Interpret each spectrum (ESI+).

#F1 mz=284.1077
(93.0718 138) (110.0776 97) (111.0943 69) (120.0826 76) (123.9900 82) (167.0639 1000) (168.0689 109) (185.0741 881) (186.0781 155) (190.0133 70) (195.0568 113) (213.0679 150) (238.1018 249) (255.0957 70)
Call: Mass differences fit CH2O2 to 238.1018. Fragments with one fitting formula: 93.0718 C7H9+. Candidate ion formulas, none certain: C12H18N3O3S+ 0.32. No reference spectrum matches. Elutes at 302 s.

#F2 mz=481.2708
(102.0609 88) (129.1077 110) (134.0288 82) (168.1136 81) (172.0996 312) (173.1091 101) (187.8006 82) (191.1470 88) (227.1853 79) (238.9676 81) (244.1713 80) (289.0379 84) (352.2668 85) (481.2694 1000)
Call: No confident formula. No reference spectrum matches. Elutes at 366 s.

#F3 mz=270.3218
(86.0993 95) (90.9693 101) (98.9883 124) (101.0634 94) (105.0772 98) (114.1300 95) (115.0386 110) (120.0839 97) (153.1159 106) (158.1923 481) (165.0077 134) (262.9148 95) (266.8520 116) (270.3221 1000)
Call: No confident formula. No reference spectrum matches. Elutes at 373 s.

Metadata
Source given for the study: environmental samples
Acquired on: maXis
Preparation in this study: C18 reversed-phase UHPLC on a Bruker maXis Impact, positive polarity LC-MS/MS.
Setting: cave
Material: bacterial isolate
Project: Cave Bacteria Metabolic Profiling
